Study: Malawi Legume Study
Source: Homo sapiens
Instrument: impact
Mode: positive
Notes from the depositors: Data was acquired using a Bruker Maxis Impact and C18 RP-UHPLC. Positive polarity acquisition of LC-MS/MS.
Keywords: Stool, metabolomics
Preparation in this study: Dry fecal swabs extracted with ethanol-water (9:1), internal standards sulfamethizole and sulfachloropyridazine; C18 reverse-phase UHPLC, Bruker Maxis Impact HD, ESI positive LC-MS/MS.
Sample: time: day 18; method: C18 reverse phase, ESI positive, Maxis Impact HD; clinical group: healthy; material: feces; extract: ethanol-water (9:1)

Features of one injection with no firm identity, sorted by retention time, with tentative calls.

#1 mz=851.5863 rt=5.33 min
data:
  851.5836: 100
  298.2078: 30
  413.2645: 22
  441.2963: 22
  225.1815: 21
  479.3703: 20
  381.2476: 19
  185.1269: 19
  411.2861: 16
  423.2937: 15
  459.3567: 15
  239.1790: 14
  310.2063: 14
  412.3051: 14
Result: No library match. No confident formula.

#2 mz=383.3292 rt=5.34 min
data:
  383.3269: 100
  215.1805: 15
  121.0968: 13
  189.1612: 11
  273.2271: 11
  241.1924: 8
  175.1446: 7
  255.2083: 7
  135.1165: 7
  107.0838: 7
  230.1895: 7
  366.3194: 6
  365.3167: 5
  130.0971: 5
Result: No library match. Formula candidates: C22H43N2O3+, score 0.67. The first would be C22H42N2O3 as [M+H]+. Under C22H43N2O3+: fragment formulas: 365.3167 C22H41N2O2+, 255.2083 C14H27N2O2+, 241.1924 C13H25N2O2+, 189.1612 C9H21N2O2+, 175.1446 C8H19N2O2+, 135.1165 C10H15+, 121.0968 C4H13N2O2+. Precursor loses H2O to 365.3167.

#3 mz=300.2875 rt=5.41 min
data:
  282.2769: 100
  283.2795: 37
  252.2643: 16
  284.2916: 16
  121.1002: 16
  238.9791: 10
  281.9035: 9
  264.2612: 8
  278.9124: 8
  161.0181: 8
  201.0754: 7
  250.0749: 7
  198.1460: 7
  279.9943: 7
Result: Composition C18H38NO2+; not identified further. A better scan would help confirm this.

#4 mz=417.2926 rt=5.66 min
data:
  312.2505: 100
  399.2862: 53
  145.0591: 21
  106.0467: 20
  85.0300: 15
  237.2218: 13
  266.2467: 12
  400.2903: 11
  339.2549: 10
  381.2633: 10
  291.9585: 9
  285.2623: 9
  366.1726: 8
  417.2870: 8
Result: Ion formula probably C21H41N2O6+. A better scan would help confirm this.

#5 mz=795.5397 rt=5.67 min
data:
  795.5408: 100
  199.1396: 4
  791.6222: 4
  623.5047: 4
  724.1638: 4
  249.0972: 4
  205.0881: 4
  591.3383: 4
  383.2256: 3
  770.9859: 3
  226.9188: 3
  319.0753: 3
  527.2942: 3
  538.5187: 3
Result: Ion formula probably C39H80NaO14+. Another ion of the same compound would help confirm this.

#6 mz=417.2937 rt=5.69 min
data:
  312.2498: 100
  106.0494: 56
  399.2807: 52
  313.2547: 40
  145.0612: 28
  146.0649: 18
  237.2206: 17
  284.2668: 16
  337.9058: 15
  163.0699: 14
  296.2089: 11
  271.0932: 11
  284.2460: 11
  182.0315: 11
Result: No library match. No confident formula. Precursor loses H2O to 399.2807. By mass alone: 106.0494 C3H8NO3+.

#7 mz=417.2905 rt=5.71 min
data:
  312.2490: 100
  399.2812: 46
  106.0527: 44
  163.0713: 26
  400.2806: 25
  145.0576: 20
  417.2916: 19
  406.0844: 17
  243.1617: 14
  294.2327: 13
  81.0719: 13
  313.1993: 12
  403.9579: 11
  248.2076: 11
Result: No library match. No confident formula. Precursor loses H2O to 399.2812.

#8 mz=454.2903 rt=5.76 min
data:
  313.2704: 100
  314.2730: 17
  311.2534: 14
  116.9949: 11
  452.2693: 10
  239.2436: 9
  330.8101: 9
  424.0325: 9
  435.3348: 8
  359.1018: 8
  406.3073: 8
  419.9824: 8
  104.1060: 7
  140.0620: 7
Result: Composition C21H45NO7P+; not identified further. A better scan would help confirm this.

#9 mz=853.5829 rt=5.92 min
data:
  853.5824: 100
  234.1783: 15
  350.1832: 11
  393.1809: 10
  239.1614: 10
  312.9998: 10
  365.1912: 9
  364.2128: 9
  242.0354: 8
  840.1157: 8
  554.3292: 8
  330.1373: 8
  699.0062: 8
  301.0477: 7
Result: Ion formula probably C42H86NaO15+. Another ion of the same compound would help confirm this.

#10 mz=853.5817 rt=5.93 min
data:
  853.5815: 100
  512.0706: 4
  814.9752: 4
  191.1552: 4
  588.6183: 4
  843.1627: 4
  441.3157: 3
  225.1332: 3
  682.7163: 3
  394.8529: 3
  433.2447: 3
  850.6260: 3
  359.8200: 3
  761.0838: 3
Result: Ion formula probably C42H86NaO15+. Another ion of the same compound would help confirm this.

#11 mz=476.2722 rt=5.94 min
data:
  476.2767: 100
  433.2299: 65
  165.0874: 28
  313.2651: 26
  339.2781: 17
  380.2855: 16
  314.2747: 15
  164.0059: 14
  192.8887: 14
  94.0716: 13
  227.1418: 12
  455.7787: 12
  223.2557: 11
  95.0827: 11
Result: Tentatively the lipid LPE 16:0 (C21H44NO7P, [M+Na]+). A better scan would help confirm this.
Annotated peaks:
  165.0874: C8H14NaO2+
  433.2299: C19H39NaO7P+ (loss of C2H5N)
  476.2767: C21H44NNaO7P+ precursor

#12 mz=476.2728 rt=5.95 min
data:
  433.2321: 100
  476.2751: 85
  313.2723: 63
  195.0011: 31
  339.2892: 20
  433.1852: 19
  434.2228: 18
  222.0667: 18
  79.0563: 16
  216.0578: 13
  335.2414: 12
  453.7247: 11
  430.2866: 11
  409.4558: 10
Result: Probably LPE 16:0, C21H44NO7P, as [M+Na]+.
Annotated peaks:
  313.2723: C19H37O3+ (loss of C2H7NNaO4P)
  339.2892: C19H40NaO3+ (loss of C2H4NO4P)
  433.2321: C19H39NaO7P+ (loss of C2H5N)
  476.2751: C21H44NNaO7P+ precursor

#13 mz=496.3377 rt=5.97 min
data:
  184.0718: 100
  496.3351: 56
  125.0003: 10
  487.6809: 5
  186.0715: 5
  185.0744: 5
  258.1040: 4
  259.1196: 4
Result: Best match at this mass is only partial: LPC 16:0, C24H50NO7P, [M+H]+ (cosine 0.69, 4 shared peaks). No confident formula.

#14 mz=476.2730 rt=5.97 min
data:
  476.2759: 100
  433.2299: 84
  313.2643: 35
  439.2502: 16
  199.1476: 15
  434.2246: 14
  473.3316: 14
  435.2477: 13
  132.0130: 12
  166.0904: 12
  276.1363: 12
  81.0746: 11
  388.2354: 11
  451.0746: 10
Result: Tentatively the lipid LPE 16:0 (C21H44NO7P, [M+Na]+). A better scan would help confirm this.
Annotated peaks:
  199.1476: C15H19+
  276.1363: C12H23NO4P+
  433.2299: C19H39NaO7P+ (loss of C2H5N)
  434.2246: C18H38NNaO7P+ (loss of C3H6)
  476.2759: C21H44NNaO7P+ precursor

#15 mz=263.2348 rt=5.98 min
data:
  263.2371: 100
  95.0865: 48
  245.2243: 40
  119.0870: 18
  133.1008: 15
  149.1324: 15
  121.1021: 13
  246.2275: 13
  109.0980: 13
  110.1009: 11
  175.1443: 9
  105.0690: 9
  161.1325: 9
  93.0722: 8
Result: Composition C18H31O+; not identified further. A better scan would help confirm this.

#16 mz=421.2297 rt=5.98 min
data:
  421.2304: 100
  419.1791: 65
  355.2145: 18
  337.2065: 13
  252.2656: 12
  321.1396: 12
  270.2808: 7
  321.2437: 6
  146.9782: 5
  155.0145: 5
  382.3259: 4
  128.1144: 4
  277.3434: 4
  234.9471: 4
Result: Ion formula probably C18H39NaO7P+. A better scan would help confirm this.

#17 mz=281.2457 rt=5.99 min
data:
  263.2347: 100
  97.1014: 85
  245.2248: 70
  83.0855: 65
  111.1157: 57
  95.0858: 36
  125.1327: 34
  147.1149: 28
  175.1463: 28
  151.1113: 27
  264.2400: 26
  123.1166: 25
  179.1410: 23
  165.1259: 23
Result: Likely formula C18H32O2 ([M+H]+, ion C18H33O2+). Likely class: Fatty Acyls.
Annotated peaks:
  83.0855: C6H11+ (loss of C12H22O2)
  95.0858: C7H11+ (loss of C11H22O2)
  97.1014: C7H13+ (loss of C11H20O2)
  111.1157: C8H15+ (loss of C10H18O2)
  123.1166: C9H15+ (loss of C9H18O2)
  125.1327: C9H17+ (loss of C9H16O2)
  151.1113: C10H15O+ (loss of C8H18O)
  245.2248: C18H29+ (loss of 2 H2O)

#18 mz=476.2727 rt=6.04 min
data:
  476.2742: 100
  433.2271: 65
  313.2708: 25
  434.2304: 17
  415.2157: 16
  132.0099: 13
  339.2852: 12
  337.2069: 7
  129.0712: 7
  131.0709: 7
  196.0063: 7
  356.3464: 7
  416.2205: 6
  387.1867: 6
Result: Ion formula probably C21H44NNaO7P+.

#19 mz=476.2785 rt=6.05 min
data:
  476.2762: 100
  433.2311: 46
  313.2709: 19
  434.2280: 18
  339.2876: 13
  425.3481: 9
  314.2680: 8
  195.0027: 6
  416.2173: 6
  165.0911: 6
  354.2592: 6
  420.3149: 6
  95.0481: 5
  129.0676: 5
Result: Tentatively the lipid LPE 16:0 (C21H44NO7P, [M+Na]+). A better scan would help confirm this.
Annotated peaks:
  95.0481: C6H7O+
  165.0911: C10H13O2+
  195.0027: C3H9NaO6P+
  314.2680: C18H36NO3+ (loss of C3H8NaO4P)
  339.2876: C19H40NaO3+ (loss of C2H4NO4P)
  354.2592: C18H37NNaO4+ (loss of C3H7O3P)
  416.2173: C18H36NNaO6P+ (loss of C3H8O)
  433.2311: C19H39NaO7P+ (loss of C2H5N)
  434.2280: C18H38NNaO7P+ (loss of C3H6)
  476.2762: C21H44NNaO7P+ precursor

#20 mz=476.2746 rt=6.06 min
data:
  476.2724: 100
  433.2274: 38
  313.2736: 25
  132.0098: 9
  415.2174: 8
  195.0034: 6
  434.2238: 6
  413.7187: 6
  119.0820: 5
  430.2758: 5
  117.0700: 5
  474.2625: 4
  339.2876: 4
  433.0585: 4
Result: Composition C21H44NNaO7P+; not identified further.

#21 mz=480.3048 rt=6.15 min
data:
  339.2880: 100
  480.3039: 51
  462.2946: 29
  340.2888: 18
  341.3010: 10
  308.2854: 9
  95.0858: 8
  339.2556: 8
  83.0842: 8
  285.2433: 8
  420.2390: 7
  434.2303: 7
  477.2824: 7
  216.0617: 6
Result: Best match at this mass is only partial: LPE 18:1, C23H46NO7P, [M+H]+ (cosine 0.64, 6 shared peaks). No confident formula. Precursor loses H2O to 462.2946, C2H8NO4P to 339.2880. By mass alone: 95.0858 C7H11+.

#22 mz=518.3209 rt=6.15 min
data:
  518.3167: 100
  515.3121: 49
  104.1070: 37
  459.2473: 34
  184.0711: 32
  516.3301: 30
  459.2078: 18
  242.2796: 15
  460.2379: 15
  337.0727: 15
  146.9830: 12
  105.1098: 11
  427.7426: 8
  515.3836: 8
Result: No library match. No confident formula. Precursor loses C3H9N to 459.2473. By mass alone: 104.1070 C5H14NO+.

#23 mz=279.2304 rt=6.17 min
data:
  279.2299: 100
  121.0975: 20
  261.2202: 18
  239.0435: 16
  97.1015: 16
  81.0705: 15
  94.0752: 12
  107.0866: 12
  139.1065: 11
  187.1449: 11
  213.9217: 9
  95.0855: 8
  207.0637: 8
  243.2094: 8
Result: Composition C18H31O2+; not identified further. A better scan would help confirm this.

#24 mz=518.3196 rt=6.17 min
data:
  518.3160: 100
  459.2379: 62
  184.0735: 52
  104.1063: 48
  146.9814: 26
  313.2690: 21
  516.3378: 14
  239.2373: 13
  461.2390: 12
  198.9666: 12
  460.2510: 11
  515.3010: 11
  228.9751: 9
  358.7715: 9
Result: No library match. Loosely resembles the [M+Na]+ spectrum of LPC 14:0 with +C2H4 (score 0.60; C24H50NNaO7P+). Formula candidates: C24H50NNaO7P+, score 0.20. By mass alone: 104.1063 C5H14NO+.

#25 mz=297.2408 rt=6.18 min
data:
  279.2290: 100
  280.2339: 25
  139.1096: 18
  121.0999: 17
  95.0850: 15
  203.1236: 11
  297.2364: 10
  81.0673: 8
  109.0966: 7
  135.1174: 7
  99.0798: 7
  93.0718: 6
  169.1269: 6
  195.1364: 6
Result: Composition C18H33O3+; not identified further. A better scan would help confirm this.

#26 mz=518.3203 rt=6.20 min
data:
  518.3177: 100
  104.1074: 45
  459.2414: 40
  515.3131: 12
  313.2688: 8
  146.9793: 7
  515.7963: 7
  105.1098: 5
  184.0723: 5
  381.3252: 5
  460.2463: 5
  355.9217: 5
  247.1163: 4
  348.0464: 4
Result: Tentatively the lipid LPC 16:0 (C24H50NO7P, [M+Na]+).

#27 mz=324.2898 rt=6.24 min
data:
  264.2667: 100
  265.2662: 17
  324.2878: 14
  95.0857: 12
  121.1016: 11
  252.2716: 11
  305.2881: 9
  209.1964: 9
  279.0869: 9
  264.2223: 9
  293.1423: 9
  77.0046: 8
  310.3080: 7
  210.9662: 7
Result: Composition C20H38NO2+; not identified further.
Annotated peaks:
  95.0857: C7H11+
  121.1016: C9H13+
  264.2667: C18H34N+ (loss of C2H4O2)
  324.2878: C20H38NO2+ precursor

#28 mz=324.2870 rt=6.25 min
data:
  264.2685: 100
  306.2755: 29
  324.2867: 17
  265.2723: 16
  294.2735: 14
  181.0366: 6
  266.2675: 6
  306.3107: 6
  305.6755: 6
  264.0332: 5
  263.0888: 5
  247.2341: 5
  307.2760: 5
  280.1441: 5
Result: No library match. Formula candidates: C18H39NNaO2+, score 0.08. Precursor loses H2O to 306.2755.

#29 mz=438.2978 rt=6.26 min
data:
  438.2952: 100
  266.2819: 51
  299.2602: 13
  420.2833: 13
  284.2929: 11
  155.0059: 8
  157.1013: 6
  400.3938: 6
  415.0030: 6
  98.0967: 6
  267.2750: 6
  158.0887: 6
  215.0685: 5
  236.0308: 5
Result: Ion formula probably C21H45NO6P+.
